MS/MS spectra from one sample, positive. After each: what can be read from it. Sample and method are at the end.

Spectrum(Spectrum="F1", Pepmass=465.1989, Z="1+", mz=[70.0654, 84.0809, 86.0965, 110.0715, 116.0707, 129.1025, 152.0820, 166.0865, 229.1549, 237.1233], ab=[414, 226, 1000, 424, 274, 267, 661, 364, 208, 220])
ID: Ion C21H29N4O8+, likely [M+H]+ of C21H28N4O8; structure open. Likely class: Carboxylic acids and derivatives. (p = 0.85). RT 1.0 min.

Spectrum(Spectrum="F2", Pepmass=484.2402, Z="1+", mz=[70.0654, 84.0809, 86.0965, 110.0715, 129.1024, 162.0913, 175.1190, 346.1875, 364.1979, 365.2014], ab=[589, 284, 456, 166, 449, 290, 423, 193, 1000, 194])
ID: Tentative composition C21H34N5O8+. Another ion of the same compound would help confirm this. (p = 0.74). RT 1.0 min.

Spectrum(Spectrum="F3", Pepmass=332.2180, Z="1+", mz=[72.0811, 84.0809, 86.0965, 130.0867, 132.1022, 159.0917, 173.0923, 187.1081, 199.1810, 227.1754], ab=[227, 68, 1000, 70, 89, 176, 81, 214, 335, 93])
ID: Main product ions: 199.1810 C11H23N2O+, 187.1081 C8H15N2O3+, 86.0965 C5H12N+, 72.0811 C4H10N+. Tentatively Leu-Ser-Ile, CCC(C)C(NC(=O)C(CO)NC(=O)C(N)CC(C)C)C(=O)O or a related isomer (C15H29N3O5, [M+H]+). (p = 0.52). RT 1.0 min.

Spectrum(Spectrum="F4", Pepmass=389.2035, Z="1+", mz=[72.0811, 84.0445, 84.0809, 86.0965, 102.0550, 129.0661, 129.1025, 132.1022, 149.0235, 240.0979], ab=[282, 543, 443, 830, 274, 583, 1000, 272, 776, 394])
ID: Ion C16H29N4O7+, likely [M+H]+ of C16H28N4O7; structure open. (p = 1.00). RT 1.0 min.
Structure candidates for C16H28N4O7 [M+H]+, most likely first: 0.07 Gln-Glu-Ile, CCC(C)C(NC(=O)C(CCC(=O)O)NC(=O)C(N)CCC(N)=O)C(=O)O | 0.06 Gln-Glu-Leu, CC(C)CC(NC(=O)C(CCC(=O)O)NC(=O)C(N)CCC(N)=O)C(=O)O | 0.03 Glu-Gln-Leu, CC(C)CC(NC(=O)C(CCC(N)=O)NC(=O)C(N)CCC(=O)O)C(=O)O | 0.84 none of these

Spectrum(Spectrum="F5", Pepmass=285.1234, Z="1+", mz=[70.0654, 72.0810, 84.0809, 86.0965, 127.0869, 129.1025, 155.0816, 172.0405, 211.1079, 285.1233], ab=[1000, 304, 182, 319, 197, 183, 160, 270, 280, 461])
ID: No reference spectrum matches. Candidate ion formulas, none certain: C16H17N2O3+ (score 0.76, explains 89%). Top candidate: [M+H]+ of C16H16N2O3. If C16H17N2O3+: fragments: 172.0405 C10H6NO2+, 72.0810 C4H10N+, 70.0654 C4H8N+. RT 1.0 min.

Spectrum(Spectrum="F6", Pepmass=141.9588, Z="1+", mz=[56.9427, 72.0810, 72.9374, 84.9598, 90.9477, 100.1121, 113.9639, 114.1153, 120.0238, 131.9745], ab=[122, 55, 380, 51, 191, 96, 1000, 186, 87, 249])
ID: Likely inorganic or metal-containing ion. (p = 0.80). RT 1.0 min.

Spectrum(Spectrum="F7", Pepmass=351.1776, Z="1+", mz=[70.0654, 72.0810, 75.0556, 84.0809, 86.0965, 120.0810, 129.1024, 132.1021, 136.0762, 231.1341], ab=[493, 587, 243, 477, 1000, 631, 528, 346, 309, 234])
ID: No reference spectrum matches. Candidate ion formulas, none certain: C15H23N6O4+ (score 0.51, explains 97%). Top candidate: [M+H]+ of C15H22N6O4. By mass alone: 136.0762 C8H10NO+, 132.1021 C6H14NO2+, 129.1024 C6H13N2O+, 120.0810 C8H10N+, 86.0965 C5H12N+, 84.0809 C5H10N+, 72.0810 C4H10N+, 70.0654 C4H8N+. Commonly read as 136.0762 (tyrosine immonium), 120.0810 (phenylalanine immonium), 86.0965 (leucine or isoleucine immonium), though other structures fit. RT 1.0 min.

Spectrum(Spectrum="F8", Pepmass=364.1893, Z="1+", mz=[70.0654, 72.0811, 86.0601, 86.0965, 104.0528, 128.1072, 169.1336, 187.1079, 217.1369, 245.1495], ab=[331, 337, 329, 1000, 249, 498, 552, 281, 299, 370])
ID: Ion C15H30N3O5S+, likely [M+H]+ of C15H29N3O5S; structure open. This scan alone may not settle the call. (p = 0.90). RT 1.0 min.

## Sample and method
Source: Neisseria mucosa
Acquired on: Q Exactive
Preparation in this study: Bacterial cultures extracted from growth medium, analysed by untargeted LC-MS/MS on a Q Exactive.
Time: 0 h
Strain: G000186165 | Neisseria mucosa C102
Material: bacterial culture
Treatment: no bile acids (control)
Title: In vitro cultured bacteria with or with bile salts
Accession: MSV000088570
